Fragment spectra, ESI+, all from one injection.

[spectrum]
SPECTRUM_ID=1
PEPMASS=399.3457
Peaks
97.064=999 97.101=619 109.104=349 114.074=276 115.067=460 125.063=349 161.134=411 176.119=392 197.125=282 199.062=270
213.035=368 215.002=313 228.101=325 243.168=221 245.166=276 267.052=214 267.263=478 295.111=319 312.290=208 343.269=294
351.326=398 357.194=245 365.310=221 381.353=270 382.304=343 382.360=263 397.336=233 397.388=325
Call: Ion formula probably C24H47O4+. Some main peaks are unassigned, so the spectrum may be mixed. It comes off at 466 s.

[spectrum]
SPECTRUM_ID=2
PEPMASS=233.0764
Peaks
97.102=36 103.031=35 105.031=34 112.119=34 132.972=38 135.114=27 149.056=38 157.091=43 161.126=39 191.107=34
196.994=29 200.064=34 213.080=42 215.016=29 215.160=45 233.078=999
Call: The ion is C11H14NaO4+. Another ion of the same compound would help confirm this. It comes off at 271 s.

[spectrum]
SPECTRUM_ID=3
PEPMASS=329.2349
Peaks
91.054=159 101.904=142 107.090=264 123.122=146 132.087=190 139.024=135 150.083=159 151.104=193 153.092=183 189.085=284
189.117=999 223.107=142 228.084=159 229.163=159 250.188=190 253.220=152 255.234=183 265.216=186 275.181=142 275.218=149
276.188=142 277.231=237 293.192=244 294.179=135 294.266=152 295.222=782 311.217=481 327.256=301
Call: Ion formula probably C18H33O5+. A better scan would help confirm this. Some main peaks are unassigned, so the spectrum may be mixed. It comes off at 302 s.

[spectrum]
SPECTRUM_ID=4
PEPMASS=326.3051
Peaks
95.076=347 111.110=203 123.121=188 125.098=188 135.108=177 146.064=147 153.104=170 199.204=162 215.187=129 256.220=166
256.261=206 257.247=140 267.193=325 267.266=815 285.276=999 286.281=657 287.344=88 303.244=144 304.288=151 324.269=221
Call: The ion is C20H40NO2+. It comes off at 492 s.

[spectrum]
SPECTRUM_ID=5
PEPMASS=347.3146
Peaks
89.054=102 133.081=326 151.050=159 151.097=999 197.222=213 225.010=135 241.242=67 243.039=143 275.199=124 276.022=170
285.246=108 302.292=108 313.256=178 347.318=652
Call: Ion formula probably C20H43O4+. This spectrum alone may not be enough to confirm it. It comes off at 443 s.

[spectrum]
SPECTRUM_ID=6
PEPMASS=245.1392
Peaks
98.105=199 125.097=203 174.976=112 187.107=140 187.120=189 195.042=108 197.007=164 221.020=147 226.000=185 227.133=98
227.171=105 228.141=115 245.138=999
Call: The ion is C12H21O5+. May be an in-source fragment. Some main peaks are unassigned, so the spectrum may be mixed. It comes off at 257 s.

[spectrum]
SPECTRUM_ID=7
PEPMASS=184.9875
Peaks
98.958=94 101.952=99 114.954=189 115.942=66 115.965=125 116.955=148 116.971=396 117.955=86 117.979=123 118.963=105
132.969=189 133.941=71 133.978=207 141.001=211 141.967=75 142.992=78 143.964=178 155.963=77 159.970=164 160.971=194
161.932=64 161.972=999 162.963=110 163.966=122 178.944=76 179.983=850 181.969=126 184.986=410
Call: Reads as inorganic or metal-containing ion. A better scan would help confirm this. (p = 0.78). It comes off at 597 s.

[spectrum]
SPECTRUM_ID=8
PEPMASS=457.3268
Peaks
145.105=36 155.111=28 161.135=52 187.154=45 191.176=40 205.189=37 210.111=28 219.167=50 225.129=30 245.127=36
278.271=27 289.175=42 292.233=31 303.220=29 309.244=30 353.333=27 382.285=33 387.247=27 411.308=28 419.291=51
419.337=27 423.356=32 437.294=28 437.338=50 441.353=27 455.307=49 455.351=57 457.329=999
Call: Ion formula probably C27H46NaO4+. Another ion of the same compound would help confirm this. It comes off at 445 s.

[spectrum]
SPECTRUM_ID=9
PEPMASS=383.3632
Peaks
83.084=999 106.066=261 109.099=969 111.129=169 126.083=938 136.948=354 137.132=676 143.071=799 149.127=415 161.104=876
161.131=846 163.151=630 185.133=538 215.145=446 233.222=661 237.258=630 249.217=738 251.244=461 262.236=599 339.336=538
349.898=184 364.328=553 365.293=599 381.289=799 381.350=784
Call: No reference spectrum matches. Formula: undetermined. Low-mass fragments fit 149.127 C6H17N2O2+, 83.084 C6H11+. It comes off at 482 s.

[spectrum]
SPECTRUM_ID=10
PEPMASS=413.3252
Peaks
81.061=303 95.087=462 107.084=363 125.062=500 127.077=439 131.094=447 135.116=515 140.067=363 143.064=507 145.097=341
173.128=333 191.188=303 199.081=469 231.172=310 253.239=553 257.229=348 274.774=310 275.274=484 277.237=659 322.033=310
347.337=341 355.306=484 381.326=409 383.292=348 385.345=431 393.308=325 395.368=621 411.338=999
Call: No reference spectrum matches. Formula: undetermined. Low-mass fragments fit 127.077 C7H11O2+, 95.087 C7H11+. It comes off at 480 s.

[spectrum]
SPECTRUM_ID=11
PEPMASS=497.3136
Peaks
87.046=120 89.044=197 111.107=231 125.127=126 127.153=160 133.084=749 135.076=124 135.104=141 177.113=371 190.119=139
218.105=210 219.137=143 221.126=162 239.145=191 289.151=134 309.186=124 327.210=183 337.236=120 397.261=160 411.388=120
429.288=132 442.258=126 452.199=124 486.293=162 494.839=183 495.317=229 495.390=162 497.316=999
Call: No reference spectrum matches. Formula: undetermined. Low-mass fragments fit 87.046 C4H7O2+. It comes off at 388 s.

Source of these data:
Sample origin: Homo sapiens
Mass spectrometer: maXis
Study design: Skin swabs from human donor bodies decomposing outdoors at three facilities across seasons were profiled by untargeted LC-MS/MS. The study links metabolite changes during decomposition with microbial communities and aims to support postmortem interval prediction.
Clinical group: deceased
Method: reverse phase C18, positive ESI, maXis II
Treatment: decomposition of donor body outdoors
Material: skin swab
Extract: 80% methanol
Dataset: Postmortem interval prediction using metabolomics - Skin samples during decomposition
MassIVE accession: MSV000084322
